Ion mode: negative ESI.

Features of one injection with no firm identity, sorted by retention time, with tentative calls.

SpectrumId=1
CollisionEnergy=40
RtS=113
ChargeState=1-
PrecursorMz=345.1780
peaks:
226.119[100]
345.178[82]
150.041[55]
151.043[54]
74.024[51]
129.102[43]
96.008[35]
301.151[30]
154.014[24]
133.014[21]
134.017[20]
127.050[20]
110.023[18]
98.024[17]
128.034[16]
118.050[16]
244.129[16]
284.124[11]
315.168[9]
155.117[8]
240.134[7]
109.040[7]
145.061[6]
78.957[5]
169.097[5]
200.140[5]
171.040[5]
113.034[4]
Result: Tentative composition C14H25N4O6-. This spectrum alone may not be enough to confirm it. Confidence 0.68.
Peak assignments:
  74.024: C2H4NO2-
  96.008: C4H2NO2-
  98.024: C4H4NO2-
  109.040: C5H5N2O-
  110.023: C5H4NO2-
  118.050: C4H8NO3-
  127.050: C5H7N2O2-
  128.034: C5H6NO3-
  129.102: C6H13N2O-
  145.061: C5H9N2O3-
  154.014: C6H4NO4-
  155.117: C8H15N2O-
  169.097: C8H13N2O2-
  171.040: C6H7N2O4-
  226.119: C10H16N3O3-
  240.134: C11H18N3O3-
  244.129: C10H18N3O4-
  345.178: C14H25N4O6- (precursor)

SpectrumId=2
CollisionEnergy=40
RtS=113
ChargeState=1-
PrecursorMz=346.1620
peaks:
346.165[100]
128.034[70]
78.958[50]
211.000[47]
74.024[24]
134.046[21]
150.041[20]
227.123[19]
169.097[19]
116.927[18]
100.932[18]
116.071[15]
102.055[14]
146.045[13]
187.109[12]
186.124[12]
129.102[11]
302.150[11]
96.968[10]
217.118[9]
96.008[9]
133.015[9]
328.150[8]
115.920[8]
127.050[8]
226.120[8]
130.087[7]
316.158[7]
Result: Precursor loses H2O to 328.150, C5H7NO3 to 217.118. Low-mass fragments fit 130.087 C6H12NO2-, 128.034 C5H6NO3-, 116.071 C5H10NO2-, 102.055 C4H8NO2-, 96.008 C4H2NO2-, 74.024 C2H4NO2-. Commonly read as 74.024 (glycinate), though other structures fit. No formula scored well. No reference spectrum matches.

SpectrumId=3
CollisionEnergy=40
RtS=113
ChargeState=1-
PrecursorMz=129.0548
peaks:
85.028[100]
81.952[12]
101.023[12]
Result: Tentative composition C6H9O3-. Confidence 0.78. The spectrum may be mixed.
Peak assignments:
  85.028: C4H5O2- (C2H4O lost)
  101.023: C4H5O3- (C2H4 lost)
